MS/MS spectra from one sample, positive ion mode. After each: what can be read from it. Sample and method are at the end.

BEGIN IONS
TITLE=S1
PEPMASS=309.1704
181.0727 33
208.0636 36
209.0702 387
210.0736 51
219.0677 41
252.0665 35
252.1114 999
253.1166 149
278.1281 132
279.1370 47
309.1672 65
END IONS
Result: Tentatively CN1CCN(C2=Nc3cc(O)ccc3Nc3ccccc32)CC1 or a related isomer (C18H20N4O, [M+H]+). Class: Benzodiazepines. Confidence 0.51. tR 0.9 min.
Assigned peaks: 209.0702 C13H9N2O+ | 252.1114 C15H14N3O+ loss of C3H7N | 278.1281 C17H16N3O+ loss of CH5N | 309.1672 C18H21N4O+ (precursor)
Ranked candidates for C18H20N4O [M+H]+: CN1CCN(C2=Nc3cc(O)ccc3Nc3ccccc32)CC1 25% | CN1CCN(C2=Nc3ccc(O)cc3Nc3ccccc32)CC1 (in silico) 4% | 6-(4-methylpiperazin-1-yl)benzo[b][1,4]benzoxazepin-8-amine, CN1CCN(C2=Nc3ccccc3Oc3ccc(N)cc32)CC1 4% | something else 67%

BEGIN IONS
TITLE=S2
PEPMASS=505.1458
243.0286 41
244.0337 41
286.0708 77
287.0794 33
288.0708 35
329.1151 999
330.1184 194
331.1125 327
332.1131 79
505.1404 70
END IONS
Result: Precursor loses C6H8O6 to 329.1151. Ranked ion formulas (unconfirmed): C23H25N2O11+ (score 0.13, explains 100%). tR 1.0 min.

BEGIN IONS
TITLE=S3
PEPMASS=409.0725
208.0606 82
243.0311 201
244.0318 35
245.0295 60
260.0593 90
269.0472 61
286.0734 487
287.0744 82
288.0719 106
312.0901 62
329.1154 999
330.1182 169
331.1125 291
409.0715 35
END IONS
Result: Precursor loses SO3 to 329.1154. Ranked ion formulas (unconfirmed): C14H21N2O8S2+ (score 0.17, explains 97%). tR 2.5 min.

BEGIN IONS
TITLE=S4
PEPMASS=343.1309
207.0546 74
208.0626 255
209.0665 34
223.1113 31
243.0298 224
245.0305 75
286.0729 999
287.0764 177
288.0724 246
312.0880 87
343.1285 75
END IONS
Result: C18H20ClN4O+; most likely C18H19ClN4O as [M+H]+. No structure assigned. Confidence 0.72. tR 2.6 min.
Assigned peaks: 208.0626 C10H11ClN3+ | 243.0298 C13H8ClN2O+ | 286.0729 C15H13ClN3O+ loss of C3H7N | 312.0880 C17H15ClN3O+ loss of CH5N | 343.1285 C18H20ClN4O+ (precursor)
Ranked candidates for C18H19ClN4O [M+H]+: CN1CCN(C2=Nc3cc(Cl)c(O)cc3Nc3ccccc32)CC1 11% | CN1CCN(C2=Nc3cc(Cl)ccc3Nc3ccc(O)cc32)CC1 10% | CN1CCN(C2=Nc3cc(Cl)cc(O)c3Nc3ccccc32)CC1 7% | CN1CCN(C2=Nc3ccc(O)cc3Nc3ccc(Cl)cc32)CC1 (in silico) 5% | CN1CCN(C2=Nc3ccccc3Nc3c(O)cc(Cl)cc32)CC1 (in silico) 4% | something else 63%

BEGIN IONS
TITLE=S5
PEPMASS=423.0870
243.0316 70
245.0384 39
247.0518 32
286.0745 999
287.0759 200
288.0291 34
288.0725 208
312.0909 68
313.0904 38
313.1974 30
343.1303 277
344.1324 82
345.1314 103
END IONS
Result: Ion formula probably C18H20ClN4O4S+. Confidence 0.64. tR 2.7 min.
Assigned peaks: 288.0725 C11H15ClN3O4+ | 343.1303 C18H20ClN4O+ loss of SO3
Ranked candidates for C18H19ClN4O4S [M+H]+: CN1CCN(C2=Nc3cc(Cl)c(OS(=O)(=O)O)cc3Nc3ccccc32)CC1 21% | CN1CCN(C2=Nc3c(ccc(Cl)c3OS(=O)(=O)O)Nc3ccccc32)CC1 10% | CN1CCN(C2=Nc3cc(Cl)cc(OS(=O)(=O)O)c3Nc3ccccc32)CC1 7% | CN1CCN(C2=Nc3cc(Cl)ccc3Nc3ccc(OS(=O)(=O)O)cc32)CC1 (in silico) 3% | something else 59%

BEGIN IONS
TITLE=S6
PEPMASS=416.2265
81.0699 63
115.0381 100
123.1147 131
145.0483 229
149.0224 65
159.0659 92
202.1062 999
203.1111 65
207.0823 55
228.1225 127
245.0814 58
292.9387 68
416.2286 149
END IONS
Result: C20H34NO8+; most likely C20H33NO8 as [M+H]+. No structure assigned. Confidence 0.80. tR 2.9 min.
Assigned peaks: 81.0699 C6H9+ | 115.0381 C5H7O3+ | 123.1147 C9H15+ | 145.0483 C6H9O4+ | 149.0224 C8H5O3+ | 159.0659 C7H11O4+ | 202.1062 C9H16NO4+ | 207.0823 C15H11O+ | 228.1225 C11H18NO4+ | 416.2286 C20H34NO8+ (precursor)
Ranked candidates for C20H33NO8 [M+H]+: COC(=O)CCC(=O)OC1CC(C)(C)N(CCOC(=O)CCC(=O)O)C(C)(C)C1 (in silico) 18% | something else 82%

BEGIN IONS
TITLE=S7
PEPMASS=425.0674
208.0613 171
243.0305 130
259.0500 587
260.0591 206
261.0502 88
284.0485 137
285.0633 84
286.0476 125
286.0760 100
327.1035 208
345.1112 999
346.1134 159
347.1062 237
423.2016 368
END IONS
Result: Precursor loses SO3 to 345.1112, C2H8NO4P to 284.0485. tR 3.1 min.

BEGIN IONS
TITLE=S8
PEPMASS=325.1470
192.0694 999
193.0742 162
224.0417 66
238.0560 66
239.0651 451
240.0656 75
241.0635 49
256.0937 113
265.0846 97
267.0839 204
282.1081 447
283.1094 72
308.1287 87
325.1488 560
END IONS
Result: Ranked ion formulas (unconfirmed): C18H21N4S+ (score 0.11, explains 67%). tR 3.2 min.

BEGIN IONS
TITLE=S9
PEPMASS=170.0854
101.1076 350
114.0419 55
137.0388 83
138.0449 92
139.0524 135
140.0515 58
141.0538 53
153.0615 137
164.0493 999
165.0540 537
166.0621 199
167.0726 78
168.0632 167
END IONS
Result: Reads as calcium adduct ion (CaC7H16NO+). Confidence 0.54. tR 3.3 min.

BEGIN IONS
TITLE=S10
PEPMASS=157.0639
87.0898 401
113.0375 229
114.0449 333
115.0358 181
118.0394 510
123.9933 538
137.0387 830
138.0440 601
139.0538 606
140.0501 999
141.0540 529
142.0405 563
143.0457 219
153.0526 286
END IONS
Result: Precursor loses H2O to 139.0538. tR 3.4 min.

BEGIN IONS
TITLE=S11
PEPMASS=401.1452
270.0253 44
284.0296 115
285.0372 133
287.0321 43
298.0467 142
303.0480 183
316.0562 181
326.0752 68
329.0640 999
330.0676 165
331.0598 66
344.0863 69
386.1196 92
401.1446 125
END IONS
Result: Ranked ion formulas (unconfirmed): C21H23FN2O3P+ (score 0.80, explains 100%); C19H21N4O6+ (score 0.19, explains 93%). Top candidate: [M+H]+ of C21H22FN2O3P. tR 3.6 min.

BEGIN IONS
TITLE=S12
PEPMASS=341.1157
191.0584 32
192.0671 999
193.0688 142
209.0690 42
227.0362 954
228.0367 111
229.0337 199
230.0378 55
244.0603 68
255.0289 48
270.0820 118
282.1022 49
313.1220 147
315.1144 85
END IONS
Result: C18H18ClN4O+; most likely C18H17ClN4O as [M+H]+. No structure assigned. Class: Benzodiazepines. Confidence 0.82. tR 3.6 min.
Assigned peaks: 209.0690 C13H9N2O+ | 227.0362 C13H8ClN2+ | 244.0603 C13H11ClN3+ loss of C5H7NO | 255.0289 C14H8ClN2O+ loss of C4H10N2 | 313.1220 C17H18ClN4+ loss of CO
Ranked candidates for C18H17ClN4O [M+H]+: O=CN1CCN(C2=Nc3cc(Cl)ccc3Nc3ccccc32)CC1 20% | C[N+]1([O-])C=CN(C2=Nc3cc(Cl)ccc3Nc3ccccc32)CC1 (in silico) 8% | C[N+]1([O-])C=CN(C2=Nc3ccccc3Nc3ccc(Cl)cc32)CC1 (in silico) 3% | something else 69%

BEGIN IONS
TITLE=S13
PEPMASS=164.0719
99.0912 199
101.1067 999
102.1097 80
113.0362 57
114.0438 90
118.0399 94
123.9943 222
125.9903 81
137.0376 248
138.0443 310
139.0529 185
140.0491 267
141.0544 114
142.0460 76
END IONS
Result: Small ions: 101.1067 C5H13N2+, 99.0912 C5H11N2+. tR 3.6 min.

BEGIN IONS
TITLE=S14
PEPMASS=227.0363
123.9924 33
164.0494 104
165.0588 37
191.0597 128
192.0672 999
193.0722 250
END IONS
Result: C13H8ClN2+; most likely C13H7ClN2 as [M+H]+. No structure assigned. Confidence 0.76. tR 3.6 min.
Assigned peaks: 191.0597 C13H7N2+ loss of HCl

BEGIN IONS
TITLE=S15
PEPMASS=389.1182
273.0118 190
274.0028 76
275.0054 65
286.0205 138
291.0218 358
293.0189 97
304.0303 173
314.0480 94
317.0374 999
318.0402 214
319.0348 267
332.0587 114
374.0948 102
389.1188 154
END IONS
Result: Likely metal adduct ion. Confidence 0.54. tR 3.7 min.

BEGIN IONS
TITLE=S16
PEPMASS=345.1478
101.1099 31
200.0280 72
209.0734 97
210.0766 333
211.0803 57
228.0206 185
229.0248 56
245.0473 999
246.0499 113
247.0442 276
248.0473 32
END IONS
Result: Tentatively CN1CCN(C(=O)c2ccccc2Nc2ccc(Cl)cc2N)CC1 (C18H21ClN4O, [M+H]+). Confidence 0.63. tR 3.8 min.
Assigned peaks: 200.0280 C12H7ClN+ | 209.0734 C12H14ClO+ | 210.0766 C10H13ClN3+ | 228.0206 C13H7ClNO+ | 245.0473 C13H10ClN2O+
Ranked candidates for C18H21ClN4O [M+H]+: CN1CCN(C(=O)c2ccccc2Nc2ccc(Cl)cc2N)CC1 63% | something else 37%

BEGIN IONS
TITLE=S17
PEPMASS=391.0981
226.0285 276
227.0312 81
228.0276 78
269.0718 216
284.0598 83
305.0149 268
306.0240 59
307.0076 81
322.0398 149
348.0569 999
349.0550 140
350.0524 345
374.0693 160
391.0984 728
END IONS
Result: Precursor loses NH3 to 374.0693. Ranked ion formulas (unconfirmed): C18H19N2O6S+ (score 0.10, explains 88%). tR 4.0 min.

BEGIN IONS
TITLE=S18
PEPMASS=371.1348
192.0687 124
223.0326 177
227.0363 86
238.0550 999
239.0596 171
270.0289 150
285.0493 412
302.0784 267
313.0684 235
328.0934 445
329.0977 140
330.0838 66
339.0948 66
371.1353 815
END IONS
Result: Ranked ion formulas (unconfirmed): C18H19N4O5+ (score 0.16, explains 88%). tR 4.0 min.

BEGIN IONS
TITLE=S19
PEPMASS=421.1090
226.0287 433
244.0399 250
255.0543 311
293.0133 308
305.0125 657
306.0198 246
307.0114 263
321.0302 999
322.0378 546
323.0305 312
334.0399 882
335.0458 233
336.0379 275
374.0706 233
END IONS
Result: No annotation. tR 4.2 min.

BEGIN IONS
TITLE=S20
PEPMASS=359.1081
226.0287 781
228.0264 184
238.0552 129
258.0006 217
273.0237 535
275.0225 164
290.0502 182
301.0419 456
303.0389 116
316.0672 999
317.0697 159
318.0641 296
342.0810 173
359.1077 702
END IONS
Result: Precursor loses NH3 to 342.0810. Ranked ion formulas (unconfirmed): C14H19N2O9+ (score 0.78, explains 80%). Top candidate: [M+H]+ of C14H18N2O9. Assuming C14H19N2O9+: assigned ions: 342.0810 C14H16NO9+, 316.0672 C12H14NO9+, 290.0502 C10H12NO9+, 273.0237 C10H9O9+, 238.0552 C7H12NO8+. tR 4.3 min.

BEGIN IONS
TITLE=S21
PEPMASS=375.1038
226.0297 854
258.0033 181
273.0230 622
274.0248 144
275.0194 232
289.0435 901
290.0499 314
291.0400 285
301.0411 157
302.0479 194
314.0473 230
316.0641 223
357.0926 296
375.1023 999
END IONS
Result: Precursor loses H2O to 357.0926. Ranked ion formulas (unconfirmed): C14H19N2O10+ (score 0.65, explains 93%). Top candidate: [M+H]+ of C14H18N2O10. Assuming C14H19N2O10+: assigned ions: 357.0926 C14H17N2O9+, 316.0641 C12H14NO9+, 314.0473 C12H12NO9+, 302.0479 C11H12NO9+, 289.0435 C13H9N2O6+, 275.0194 C13H7O7+, 273.0230 C10H9O9+. tR 4.4 min.

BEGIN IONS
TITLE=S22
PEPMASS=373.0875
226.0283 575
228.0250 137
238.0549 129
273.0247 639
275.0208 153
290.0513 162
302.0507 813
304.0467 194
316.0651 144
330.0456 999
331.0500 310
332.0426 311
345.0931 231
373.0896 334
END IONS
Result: Likely metal adduct ion. Confidence 0.52. tR 4.4 min.

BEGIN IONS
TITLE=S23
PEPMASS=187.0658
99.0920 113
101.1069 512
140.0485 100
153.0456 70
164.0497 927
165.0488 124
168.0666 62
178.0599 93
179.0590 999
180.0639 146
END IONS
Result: Small ions: 99.0920 C5H11N2+. tR 4.5 min.

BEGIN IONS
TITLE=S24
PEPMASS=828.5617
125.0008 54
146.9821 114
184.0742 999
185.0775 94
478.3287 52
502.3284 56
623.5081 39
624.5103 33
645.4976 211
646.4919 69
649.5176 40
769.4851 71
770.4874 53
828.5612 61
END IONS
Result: Ion formula probably C46H80NNaO8P+. Class: Glycerophospholipids. Confidence 0.89. tR 7.4 min.
Assigned peaks: 769.4851 C43H71NaO8P+ loss of C3H9N

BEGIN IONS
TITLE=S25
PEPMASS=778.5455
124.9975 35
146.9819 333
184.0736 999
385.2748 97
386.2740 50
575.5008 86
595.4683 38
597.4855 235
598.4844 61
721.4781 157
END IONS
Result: C44H77NO8P+; most likely C44H76NO8P as [M+H]+. No structure assigned. Confidence 0.88. tR 9.9 min.
Assigned peaks: 575.5008 C37H67O4+ | 721.4781 C41H70O8P+ loss of C3H7N

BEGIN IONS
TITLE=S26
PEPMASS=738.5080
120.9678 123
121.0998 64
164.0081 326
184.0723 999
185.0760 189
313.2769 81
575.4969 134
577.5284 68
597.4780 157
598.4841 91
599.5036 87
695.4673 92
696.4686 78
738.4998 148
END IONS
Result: Ion formula probably C39H74NNaO8P+. Class: Glycerophospholipids. Confidence 0.80. tR 10.1 min.
Assigned peaks: 120.9678 C2H2O4P+ | 164.0081 C2H8NNaO4P+ | 599.5036 C37H68NaO4+ | 695.4673 C37H69NaO8P+ loss of C2H5N | 738.4998 C39H74NNaO8P+ (precursor)

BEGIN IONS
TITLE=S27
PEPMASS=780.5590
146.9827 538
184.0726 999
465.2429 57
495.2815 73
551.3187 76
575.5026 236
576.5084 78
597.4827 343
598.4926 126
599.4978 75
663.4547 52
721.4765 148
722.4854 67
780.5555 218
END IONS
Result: A weak lead: PC 36:5, C44H78NO8P, [M+H]+. Confidence 0.57. tR 10.7 min.
Assigned peaks: 146.9827 C4H4O4P+ | 184.0726 C5H15NO4P+ | 575.5026 C37H67O4+ | 663.4547 C42H64O4P+ | 721.4765 C41H70O8P+ loss of C3H9N | 780.5555 C44H79NO8P+ (precursor)

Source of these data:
Species: Homo sapiens
MS platform: maXis
Study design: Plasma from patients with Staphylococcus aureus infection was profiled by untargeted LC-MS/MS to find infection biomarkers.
Sample metadata: material: plasma
Title: S aureus infection biomarkers
Accession: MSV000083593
